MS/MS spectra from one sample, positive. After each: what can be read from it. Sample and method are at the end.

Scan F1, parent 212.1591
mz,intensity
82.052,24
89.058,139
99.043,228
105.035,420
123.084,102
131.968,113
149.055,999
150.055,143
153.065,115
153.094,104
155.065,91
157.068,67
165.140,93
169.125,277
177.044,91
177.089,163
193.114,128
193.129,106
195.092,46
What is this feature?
Fragments with one fitting formula: 89.058 C4H9O2+. RT 132 s.

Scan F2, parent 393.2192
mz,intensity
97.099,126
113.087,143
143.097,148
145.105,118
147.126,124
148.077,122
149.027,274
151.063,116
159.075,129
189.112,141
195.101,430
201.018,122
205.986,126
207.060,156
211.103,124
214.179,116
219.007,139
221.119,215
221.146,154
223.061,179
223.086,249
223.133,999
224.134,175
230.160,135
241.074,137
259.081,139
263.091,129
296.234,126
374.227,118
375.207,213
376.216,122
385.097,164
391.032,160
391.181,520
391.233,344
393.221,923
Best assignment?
Mass differences fit H2O to 375.207. Fragments with one fitting formula: 147.126 C5H15N4O+. RT 225 s.

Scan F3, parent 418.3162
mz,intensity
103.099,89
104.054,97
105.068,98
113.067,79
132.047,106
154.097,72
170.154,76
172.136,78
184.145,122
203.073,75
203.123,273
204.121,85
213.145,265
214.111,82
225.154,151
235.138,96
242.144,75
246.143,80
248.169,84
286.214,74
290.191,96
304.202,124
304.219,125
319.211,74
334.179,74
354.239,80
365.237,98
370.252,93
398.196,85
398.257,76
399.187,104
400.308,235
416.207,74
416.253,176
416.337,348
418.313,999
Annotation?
Mass differences fit H2O to 400.308. Fragments with one fitting formula: 103.099 C3H11N4+. RT 233 s.

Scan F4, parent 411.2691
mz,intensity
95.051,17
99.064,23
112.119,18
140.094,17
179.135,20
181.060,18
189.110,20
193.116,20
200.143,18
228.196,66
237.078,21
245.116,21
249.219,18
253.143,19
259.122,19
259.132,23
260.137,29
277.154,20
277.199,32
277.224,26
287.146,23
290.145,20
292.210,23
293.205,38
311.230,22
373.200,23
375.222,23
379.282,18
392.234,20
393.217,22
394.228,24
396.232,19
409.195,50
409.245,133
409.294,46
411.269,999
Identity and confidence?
Mass differences fit C6H10O5 to 249.219. Fragments with one fitting formula: 95.051 C6H7O+. RT 263 s.

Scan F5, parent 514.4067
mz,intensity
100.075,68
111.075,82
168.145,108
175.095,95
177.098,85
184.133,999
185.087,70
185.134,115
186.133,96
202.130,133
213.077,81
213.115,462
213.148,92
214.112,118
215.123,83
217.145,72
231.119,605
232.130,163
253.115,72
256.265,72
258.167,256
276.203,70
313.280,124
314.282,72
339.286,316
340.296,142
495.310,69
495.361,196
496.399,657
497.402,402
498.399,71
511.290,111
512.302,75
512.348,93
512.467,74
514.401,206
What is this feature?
Tentative composition C29H56NO6+. This ion alone may not settle the call. RT 462 s.
Annotated peaks: 100.075: C5H10NO+; 175.095: C8H15O4+; 184.133: C10H18NO2+; 213.077: C10H13O5+; 213.148: C12H21O3+; 217.145: C11H21O4+; 256.265: C16H34NO+; 339.286: C21H39O3+; 496.399: C29H54NO5+

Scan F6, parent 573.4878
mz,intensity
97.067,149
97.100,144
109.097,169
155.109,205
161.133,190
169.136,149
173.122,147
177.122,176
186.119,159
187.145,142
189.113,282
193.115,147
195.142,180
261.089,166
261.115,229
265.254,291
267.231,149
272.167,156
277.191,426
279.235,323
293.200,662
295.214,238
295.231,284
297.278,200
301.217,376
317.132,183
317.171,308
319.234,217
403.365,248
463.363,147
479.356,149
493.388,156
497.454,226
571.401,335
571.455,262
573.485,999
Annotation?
Fragments with one fitting formula: 161.133 C12H17+, 97.100 C7H13+. RT 523 s.

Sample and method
Sample origin: Homo sapiens
Acquired on: maXis
Preparation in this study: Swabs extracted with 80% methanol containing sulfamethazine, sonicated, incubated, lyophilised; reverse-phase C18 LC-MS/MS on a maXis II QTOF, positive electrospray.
Material: skin swab
Clinical group: deceased
Treatment: decomposition of donor body outdoors
Extract: 80% methanol
Method: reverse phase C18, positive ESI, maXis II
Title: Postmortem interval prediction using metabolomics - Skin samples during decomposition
